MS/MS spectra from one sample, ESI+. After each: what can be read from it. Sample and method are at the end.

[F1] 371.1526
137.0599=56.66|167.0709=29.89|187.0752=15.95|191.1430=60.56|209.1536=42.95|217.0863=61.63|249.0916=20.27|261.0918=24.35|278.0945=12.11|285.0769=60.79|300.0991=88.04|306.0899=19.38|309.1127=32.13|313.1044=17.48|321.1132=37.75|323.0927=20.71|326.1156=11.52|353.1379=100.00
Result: Low-mass fragments fit 167.0709 C9H11O3+, 137.0599 C8H9O2+. Formula: undetermined. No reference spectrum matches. Eluted at 1.9 min.

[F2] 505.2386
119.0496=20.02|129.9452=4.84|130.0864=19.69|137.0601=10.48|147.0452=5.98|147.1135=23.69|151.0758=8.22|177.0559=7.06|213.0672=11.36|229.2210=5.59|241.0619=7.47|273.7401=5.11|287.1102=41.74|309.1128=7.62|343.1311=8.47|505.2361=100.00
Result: Low-mass fragments fit 151.0758 C9H11O2+, 147.1135 C6H15N2O2+, 137.0601 C8H9O2+, 130.0864 C6H12NO2+. Formula: undetermined. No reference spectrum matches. Eluted at 1.9 min.

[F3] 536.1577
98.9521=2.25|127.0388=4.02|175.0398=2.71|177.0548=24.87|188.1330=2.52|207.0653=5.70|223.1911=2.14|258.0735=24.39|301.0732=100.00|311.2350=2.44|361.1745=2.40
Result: Candidate ion formulas, none certain: C23H33NNaO8P2+ (100% of fragment height). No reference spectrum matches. Eluted at 2.1 min.

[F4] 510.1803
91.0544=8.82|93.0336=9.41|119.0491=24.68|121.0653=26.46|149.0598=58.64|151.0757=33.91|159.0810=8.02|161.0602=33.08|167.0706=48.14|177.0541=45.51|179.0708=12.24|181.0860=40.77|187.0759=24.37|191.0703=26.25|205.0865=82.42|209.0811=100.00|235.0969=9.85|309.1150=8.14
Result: Ion formula probably C24H32NO9S+. (p = 0.79). Eluted at 2.2 min.
Peak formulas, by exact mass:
  m/z 91.0544 C7H7+
  m/z 93.0336 C6H5O+
  m/z 119.0491 C8H7O+
  m/z 121.0653 C8H9O+
  m/z 149.0598 C9H9O2+
  m/z 151.0757 C9H11O2+
  m/z 159.0810 C11H11O+
  m/z 161.0602 C10H9O2+
  m/z 167.0706 C9H11O3+
  m/z 177.0541 C10H9O3+
  m/z 179.0708 C10H11O3+
  m/z 181.0860 C10H13O3+
  m/z 187.0759 C12H11O2+
  m/z 191.0703 C11H11O3+
  m/z 205.0865 C12H13O3+
  m/z 209.0811 C11H13O4+
  m/z 235.0969 C13H15O4+
  m/z 309.1150 C16H21O4S+

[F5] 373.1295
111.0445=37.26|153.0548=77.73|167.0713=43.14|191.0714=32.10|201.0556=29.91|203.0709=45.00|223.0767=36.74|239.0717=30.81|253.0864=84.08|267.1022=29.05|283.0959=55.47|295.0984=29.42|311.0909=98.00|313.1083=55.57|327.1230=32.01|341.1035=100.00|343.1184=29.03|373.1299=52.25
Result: Ion formula C20H21O7+; adduct and structure open. (p = 0.99). Eluted at 2.5 min.
Peak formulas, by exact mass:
  m/z 111.0445 C6H7O2+
  m/z 153.0548 C8H9O3+
  m/z 167.0713 C9H11O3+
  m/z 191.0714 C11H11O3+ loss of C9H10O4
  m/z 201.0556 C12H9O3+ loss of C8H12O4
  m/z 203.0709 C12H11O3+ loss of C8H10O4
  m/z 253.0864 C16H13O3+ loss of C4H8O4
  m/z 267.1022 C17H15O3+ loss of C3H6O4
  m/z 283.0959 C17H15O4+ loss of C3H6O3
  m/z 311.0909 C18H15O5+ loss of C2H6O2
  m/z 313.1083 C18H17O5+ loss of C2H4O2
  m/z 327.1230 C19H19O5+ loss of CH2O2
  m/z 343.1184 C19H19O6+ loss of CH2O
  m/z 373.1299 C20H21O7+ (precursor)

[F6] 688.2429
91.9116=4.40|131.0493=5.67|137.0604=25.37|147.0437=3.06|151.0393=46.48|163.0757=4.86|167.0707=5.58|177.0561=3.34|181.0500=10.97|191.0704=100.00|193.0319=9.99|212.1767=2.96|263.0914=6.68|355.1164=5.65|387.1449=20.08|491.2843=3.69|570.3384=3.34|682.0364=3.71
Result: Ion formula probably C34H42NO12S+. (p = 0.53). Eluted at 3.0 min.
Peak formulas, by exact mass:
  m/z 131.0493 C9H7O+
  m/z 137.0604 C8H9O2+
  m/z 151.0393 C8H7O3+
  m/z 163.0757 C10H11O2+
  m/z 167.0707 C9H11O3+
  m/z 181.0500 C9H9O4+
  m/z 191.0704 C11H11O3+
  m/z 193.0319 C10H9O2S+
  m/z 263.0914 C14H15O5+
  m/z 355.1164 C24H19OS+
  m/z 387.1449 C21H23O7+

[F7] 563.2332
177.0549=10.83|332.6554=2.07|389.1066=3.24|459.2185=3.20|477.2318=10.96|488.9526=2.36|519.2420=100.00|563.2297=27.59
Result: Ion C23H40NaO14+, likely [M+Na]+ of C23H40O14; structure open. This ion alone may not settle the call. (p = 0.77). Eluted at 3.2 min.
Peak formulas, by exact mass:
  m/z 177.0549 C10H9O3+
  m/z 477.2318 C20H38NaO11+ loss of C3H2O3
  m/z 519.2420 C22H40NaO12+ loss of CO2
  m/z 563.2297 C23H40NaO14+ (precursor)

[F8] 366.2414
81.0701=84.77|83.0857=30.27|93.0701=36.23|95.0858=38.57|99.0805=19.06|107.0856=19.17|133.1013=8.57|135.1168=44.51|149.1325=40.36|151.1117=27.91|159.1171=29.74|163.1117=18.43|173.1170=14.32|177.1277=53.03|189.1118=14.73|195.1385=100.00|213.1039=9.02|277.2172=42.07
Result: Low-mass fragments fit 173.1170 C9H17O3+, 163.1117 C11H15O+, 159.1171 C12H15+, 151.1117 C10H15O+, 149.1325 C11H17+, 135.1168 C10H15+, 133.1013 C10H13+, 107.0856 C8H11+, 99.0805 C6H11O+, 95.0858 C7H11+, 93.0701 C7H9+, 83.0857 C6H11+, 81.0701 C6H9+. Formula: undetermined. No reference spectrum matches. Eluted at 4.7 min.

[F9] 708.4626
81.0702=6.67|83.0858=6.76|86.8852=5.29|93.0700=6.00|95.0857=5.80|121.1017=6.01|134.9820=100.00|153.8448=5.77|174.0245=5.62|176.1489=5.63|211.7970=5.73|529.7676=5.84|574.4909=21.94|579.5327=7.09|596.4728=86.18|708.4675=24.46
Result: Low-mass fragments fit 121.1017 C9H13+, 95.0857 C7H11+, 93.0700 C7H9+, 83.0858 C6H11+, 81.0702 C6H9+. Formula: undetermined. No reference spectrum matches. Eluted at 7.5 min.

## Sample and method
Organism or sample type: Cucumis melo
Acquired on: Q Exactive
Treatment: Pseudomonas 1606 and 3610 together
Material: stem 2
Title: bacterized plants
Accession: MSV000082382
